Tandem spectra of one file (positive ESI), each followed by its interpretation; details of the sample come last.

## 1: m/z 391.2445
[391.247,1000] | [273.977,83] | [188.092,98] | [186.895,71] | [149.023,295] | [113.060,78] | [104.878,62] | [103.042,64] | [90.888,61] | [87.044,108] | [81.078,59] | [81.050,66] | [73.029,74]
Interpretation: Low-mass fragments fit 87.044 C4H7O2+, 73.029 C3H5O2+. No formula scored well. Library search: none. RT 375 s.

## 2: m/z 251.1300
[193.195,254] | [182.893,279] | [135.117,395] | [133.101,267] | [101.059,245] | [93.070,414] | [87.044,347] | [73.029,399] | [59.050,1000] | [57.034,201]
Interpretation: Candidate ion formulas, none certain: C11H23O4S+ (score 0.66, explains 83%). The first would be C11H22O4S as [M+H]+. Assuming C11H23O4S+: assigned ions: 135.117 C10H15+, 101.059 C5H9O2+, 93.070 C7H9+, 87.044 C4H7O2+, 73.029 C3H5O2+, 59.050 C3H7O+. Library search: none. RT 410 s.

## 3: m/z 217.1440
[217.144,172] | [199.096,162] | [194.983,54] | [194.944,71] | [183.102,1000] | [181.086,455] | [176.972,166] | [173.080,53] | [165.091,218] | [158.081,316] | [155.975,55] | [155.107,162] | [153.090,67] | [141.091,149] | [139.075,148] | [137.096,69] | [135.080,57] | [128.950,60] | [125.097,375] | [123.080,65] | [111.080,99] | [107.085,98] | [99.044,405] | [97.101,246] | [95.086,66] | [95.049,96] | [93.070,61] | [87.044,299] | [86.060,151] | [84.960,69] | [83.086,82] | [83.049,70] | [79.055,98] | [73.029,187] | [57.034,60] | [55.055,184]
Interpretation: C11H21O4+; most likely C11H20O4 as [M+H]+. No structure assigned. RT 482 s.

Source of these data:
Sample origin: Homo sapiens
Mass spectrometer: Q Exactive
Sample metadata: material: oral cavity swab; extract: ethanol-water (9:1); method: C18 reverse phase, positive ESI, Q Exactive; time: day 6
Accession: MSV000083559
